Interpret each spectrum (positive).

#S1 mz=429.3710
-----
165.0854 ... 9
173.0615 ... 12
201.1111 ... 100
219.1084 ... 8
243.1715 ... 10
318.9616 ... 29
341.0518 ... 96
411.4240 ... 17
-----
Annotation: Ion formula probably C27H50NaO2+. Another ion of the same compound would help confirm this. Observed at 49.5 min.

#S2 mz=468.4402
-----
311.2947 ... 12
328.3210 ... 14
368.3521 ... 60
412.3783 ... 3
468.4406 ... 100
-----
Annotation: Ion formula probably C29H58NO3+. Estimated probability 0.60. Observed at 51.0 min.
Peak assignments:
- 468.4406 C29H58NO3+ precursor
- 412.3783 C25H50NO3+ (loss of C4H8)
- 368.3521 C23H46NO2+
- 328.3210 C20H42NO2+
- 311.2947 C20H39O2+
Structure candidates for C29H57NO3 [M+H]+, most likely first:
- CCCCCCCCCCCCCCCCCC(=O)OCCN1C(C)(C)CC(O)CC1(C)C: 0.46
- something else: 0.54

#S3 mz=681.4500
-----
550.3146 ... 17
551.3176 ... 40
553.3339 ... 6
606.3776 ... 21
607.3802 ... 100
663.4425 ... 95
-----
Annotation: Losses from the precursor: H2O to 663.4425. Formula: undetermined. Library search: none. Observed at 50.0 min.

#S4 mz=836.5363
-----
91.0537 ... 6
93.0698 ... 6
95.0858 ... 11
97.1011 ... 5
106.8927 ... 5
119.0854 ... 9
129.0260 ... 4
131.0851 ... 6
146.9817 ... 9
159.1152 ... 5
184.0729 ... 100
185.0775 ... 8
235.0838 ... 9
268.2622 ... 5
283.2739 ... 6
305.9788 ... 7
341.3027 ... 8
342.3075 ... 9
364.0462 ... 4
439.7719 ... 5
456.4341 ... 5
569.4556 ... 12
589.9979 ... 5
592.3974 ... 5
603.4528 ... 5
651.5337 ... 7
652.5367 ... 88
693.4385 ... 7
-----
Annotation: Tentatively the lipid PS 40:6 (C46H78NO10P, [M+H]+). Estimated probability 0.58. Observed at 49.9 min.
Peak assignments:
- 603.4528 C37H64O4P+
- 592.3974 C30H59NO8P+
- 341.3027 C21H41O3+
- 268.2622 C17H34NO+
- 184.0729 C5H15NO4P+
- 131.0851 C10H11+
- 119.0854 C9H11+
- 97.1011 C7H13+
- 95.0858 C7H11+
- 93.0698 C7H9+
- 91.0537 C7H7+

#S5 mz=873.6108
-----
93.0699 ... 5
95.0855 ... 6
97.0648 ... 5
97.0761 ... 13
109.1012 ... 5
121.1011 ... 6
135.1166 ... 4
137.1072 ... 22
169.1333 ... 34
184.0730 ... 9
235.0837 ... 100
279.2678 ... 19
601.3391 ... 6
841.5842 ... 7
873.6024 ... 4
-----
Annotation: Ion formula probably C46H90KO12+. Another ion of the same compound would help confirm this. Much of the strong signal is not assigned to this ion. Observed at 50.2 min.

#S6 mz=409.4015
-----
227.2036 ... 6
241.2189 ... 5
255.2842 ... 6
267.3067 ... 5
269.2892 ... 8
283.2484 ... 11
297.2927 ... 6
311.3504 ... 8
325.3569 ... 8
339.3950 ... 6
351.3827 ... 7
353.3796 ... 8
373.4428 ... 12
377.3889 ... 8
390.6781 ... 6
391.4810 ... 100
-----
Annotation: The ion is C27H53O2+. This scan alone may not settle the call. Much of the strong signal is not assigned to this ion. Observed at 49.9 min.

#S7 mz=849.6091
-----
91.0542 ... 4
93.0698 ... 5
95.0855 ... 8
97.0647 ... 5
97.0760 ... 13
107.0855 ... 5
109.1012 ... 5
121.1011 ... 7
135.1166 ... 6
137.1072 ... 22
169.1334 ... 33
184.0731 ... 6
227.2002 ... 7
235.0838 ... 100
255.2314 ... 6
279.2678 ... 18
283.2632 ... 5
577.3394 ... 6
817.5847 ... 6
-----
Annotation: Low-mass fragments fit 137.1072 C8H13N2+, 135.1166 C10H15+, 121.1011 C9H13+, 109.1012 C8H13+, 97.0760 C5H9N2+, 95.0855 C7H11+, 93.0698 C7H9+. Formula: undetermined. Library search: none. Observed at 51.1 min.

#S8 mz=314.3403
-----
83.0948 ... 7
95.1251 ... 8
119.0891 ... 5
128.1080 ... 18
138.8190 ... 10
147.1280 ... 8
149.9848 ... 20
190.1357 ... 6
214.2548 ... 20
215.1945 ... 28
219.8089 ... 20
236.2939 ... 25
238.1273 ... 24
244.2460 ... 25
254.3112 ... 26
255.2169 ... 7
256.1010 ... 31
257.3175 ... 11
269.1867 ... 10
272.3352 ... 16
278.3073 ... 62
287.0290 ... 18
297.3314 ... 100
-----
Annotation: Losses from the precursor: C6H6 to 236.2939. Formula: undetermined. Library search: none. Observed at 49.9 min.

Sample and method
Sample origin: Homo sapiens
Instrument: LTQ Orbitrap Velos
Study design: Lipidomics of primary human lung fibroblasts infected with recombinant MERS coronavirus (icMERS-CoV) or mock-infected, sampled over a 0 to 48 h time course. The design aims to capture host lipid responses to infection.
Treatment: mock infection (control)
Material: primary lung fibroblasts
Method: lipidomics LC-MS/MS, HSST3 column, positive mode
Time: 24 h
Title: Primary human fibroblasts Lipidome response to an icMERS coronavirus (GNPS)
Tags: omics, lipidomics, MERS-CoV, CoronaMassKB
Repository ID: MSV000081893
